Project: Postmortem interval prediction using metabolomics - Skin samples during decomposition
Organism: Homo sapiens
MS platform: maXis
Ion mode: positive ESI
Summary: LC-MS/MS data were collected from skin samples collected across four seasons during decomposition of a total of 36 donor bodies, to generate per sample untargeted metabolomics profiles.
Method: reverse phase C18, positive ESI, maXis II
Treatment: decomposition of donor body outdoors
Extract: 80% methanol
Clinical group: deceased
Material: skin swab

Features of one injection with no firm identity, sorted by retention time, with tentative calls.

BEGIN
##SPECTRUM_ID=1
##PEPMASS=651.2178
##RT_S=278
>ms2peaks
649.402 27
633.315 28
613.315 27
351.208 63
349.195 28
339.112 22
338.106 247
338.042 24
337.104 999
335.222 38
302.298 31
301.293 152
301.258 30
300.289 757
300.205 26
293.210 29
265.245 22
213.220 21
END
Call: Composition C36H36NaO10+; not identified further. A better scan would help confirm this.

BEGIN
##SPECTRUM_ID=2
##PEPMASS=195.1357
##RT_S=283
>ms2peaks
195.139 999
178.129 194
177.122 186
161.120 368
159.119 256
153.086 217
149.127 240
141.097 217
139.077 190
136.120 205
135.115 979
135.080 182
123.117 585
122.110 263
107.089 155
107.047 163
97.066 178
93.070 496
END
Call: Best ion formula, uncertain: C12H19O2+. A better scan would help confirm this. (p = 0.85).
Assigned peaks: m/z 93.070 C7H9+; m/z 97.066 C6H9O+ (C6H10O lost); m/z 123.117 C9H15+ (C3H4O2 lost); m/z 135.080 C9H11O+ (C3H8O lost); m/z 135.115 C10H15+ (C2H4O2 lost); m/z 139.077 C8H11O2+ (C4H8 lost); m/z 195.139 precursor
Ranked candidates for C12H18O2 [M+H]+: 5,9-dimethyl-1-oxaspiro[5.5]undec-9-en-2-one, CC1=CCC2(CC1)OC(=O)CCC2C: 4%; Menthadienyl acetate, C=C(C)C1CCC(=C)C(OC(C)=O)C1: 3%; 3-hydroxy-3,6,6-trimethyl-1,2,5,7-tetrahydroinden-4-one, CC1(C)CC(=O)C2=C(CCC2(C)O)C1: 3%; something else: 90%

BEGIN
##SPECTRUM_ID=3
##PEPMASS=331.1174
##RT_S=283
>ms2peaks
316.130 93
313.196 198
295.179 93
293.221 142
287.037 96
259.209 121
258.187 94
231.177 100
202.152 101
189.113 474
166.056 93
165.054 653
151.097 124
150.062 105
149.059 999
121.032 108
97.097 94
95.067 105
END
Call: Best ion formula, uncertain: C18H19O6+. (p = 0.54).
Assigned peaks: m/z 149.059 C9H9O2+; m/z 165.054 C9H9O3+
Ranked candidates for C18H18O6 [M+H]+: (4-methoxycarbonylphenyl)methyl 3,4-dimethoxybenzoate, COC(=O)c1ccc(COC(=O)c2ccc(OC)c(OC)c2)cc1: 13%; something else: 87%

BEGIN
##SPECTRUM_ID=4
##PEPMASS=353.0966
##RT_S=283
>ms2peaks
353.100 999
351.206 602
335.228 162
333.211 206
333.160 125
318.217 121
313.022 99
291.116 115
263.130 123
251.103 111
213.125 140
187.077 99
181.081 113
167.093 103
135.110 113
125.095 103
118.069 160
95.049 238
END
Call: Composition C18H18NaO6+; not identified further. This ion alone may not settle the call.

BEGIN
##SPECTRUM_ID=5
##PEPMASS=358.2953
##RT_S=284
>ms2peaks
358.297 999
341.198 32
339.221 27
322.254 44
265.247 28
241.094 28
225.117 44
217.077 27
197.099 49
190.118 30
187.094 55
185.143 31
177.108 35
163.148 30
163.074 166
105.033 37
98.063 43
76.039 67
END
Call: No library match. No confident formula. Small ions: 76.039 C2H6NO2+.

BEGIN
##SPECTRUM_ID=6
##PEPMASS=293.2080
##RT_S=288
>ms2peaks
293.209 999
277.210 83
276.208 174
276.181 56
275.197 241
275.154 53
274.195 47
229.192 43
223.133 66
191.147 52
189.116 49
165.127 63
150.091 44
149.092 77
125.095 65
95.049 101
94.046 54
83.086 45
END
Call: Composition C18H29O3+; not identified further. A better scan would help confirm this.

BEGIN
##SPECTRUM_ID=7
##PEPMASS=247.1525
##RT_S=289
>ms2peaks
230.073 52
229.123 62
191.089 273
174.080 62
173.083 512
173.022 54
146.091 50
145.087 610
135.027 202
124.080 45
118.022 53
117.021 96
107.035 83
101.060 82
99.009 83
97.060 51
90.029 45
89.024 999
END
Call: Ion C12H23O5+, likely [M+H]+ of C12H22O5; structure open. A better scan would help confirm this. (p = 0.93).
Assigned peaks: m/z 89.024 C3H5O3+; m/z 99.009 C4H3O3+; m/z 101.060 C5H9O2+; m/z 107.035 C3H7O4+; m/z 145.087 C7H13O3+; m/z 173.083 C8H13O4+ (C4H10O lost)
Ranked candidates for C12H22O5 [M+H]+: dibutyl (s)-malate, CCCCOC(=O)CC(O)C(=O)OCCCC: 17%; butyl 2-(2-butoxy-2-oxoethoxy)acetate, CCCCOC(=O)COCC(=O)OCCCC: 5%; something else: 78%

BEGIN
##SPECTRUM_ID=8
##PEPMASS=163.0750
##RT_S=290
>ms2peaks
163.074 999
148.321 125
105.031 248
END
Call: Composition C10H11O2+; not identified further. A better scan would help confirm this.

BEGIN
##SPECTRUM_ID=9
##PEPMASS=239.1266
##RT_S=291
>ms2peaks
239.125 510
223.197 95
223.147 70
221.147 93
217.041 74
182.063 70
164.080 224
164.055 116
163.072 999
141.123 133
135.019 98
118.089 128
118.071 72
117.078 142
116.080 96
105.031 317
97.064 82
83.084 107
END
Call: Composition C13H19O4+; not identified further. A better scan would help confirm this. Much of the strong signal is not assigned to this ion.

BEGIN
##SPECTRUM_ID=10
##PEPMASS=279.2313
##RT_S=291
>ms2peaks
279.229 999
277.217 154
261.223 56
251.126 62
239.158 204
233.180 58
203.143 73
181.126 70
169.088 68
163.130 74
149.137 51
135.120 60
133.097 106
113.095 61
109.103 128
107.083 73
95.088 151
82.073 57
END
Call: Best ion formula, uncertain: C18H31O2+.

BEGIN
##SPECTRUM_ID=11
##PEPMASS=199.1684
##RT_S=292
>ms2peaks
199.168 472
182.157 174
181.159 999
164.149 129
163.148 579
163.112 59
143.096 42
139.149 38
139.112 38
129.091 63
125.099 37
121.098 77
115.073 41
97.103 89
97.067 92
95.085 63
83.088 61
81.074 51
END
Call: Likely gamma-Dodecalactone, CCCCCCCCC1CCC(=O)O1 or a close isomer (C12H22O2, [M+H]+). Likely class: Lactones. (p = 0.72).
Assigned peaks: m/z 95.085 C7H11+; m/z 97.067 C6H9O+; m/z 129.091 C7H13O2+ (C5H10 lost); m/z 163.148 C12H19+ (2 H2O lost); m/z 181.159 C12H21O+ (H2O lost); m/z 199.168 precursor
Ranked candidates for C12H22O2 [M+H]+: 5-Dodecanolide, CCCCCCCC1CCCC(=O)O1: 30%; gamma-Dodecalactone, CCCCCCCCC1CCC(=O)O1: 9%; 7-Hexyloxepan-2-one, CCCCCCC1CCCCC(=O)O1: 9%; something else: 52%

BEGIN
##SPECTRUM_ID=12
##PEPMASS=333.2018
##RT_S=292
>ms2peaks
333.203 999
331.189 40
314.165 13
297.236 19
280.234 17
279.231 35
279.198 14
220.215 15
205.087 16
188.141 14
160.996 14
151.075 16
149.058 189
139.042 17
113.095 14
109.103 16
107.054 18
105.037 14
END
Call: Best ion formula, uncertain: C20H29O4+. A better scan would help confirm this.

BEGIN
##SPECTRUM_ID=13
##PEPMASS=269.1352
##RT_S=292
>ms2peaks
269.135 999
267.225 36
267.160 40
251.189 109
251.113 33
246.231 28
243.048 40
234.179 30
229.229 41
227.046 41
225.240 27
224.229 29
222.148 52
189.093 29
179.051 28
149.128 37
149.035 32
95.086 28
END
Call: Composition C12H22NaO5+; not identified further. This ion alone may not settle the call.

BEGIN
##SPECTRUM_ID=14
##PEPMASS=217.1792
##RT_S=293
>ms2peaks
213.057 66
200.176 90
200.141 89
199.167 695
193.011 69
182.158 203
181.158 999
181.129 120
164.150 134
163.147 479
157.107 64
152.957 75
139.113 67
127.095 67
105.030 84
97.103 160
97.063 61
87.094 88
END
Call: Ion C12H25O3+, likely [M+H]+ of C12H24O3; structure open. (p = 0.84).
Assigned peaks: m/z 97.103 C7H13+; m/z 139.113 C9H15O+ (C3H10O2 lost); m/z 163.147 C12H19+ (3 H2O lost); m/z 181.158 C12H21O+ (2 H2O lost)

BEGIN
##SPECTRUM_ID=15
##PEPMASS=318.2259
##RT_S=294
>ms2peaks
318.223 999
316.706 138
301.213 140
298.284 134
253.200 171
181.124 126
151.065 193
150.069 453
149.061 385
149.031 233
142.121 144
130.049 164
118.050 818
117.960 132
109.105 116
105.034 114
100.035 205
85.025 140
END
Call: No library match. Formula candidates: C16H32NO5+ (score 0.38, explains 49%).
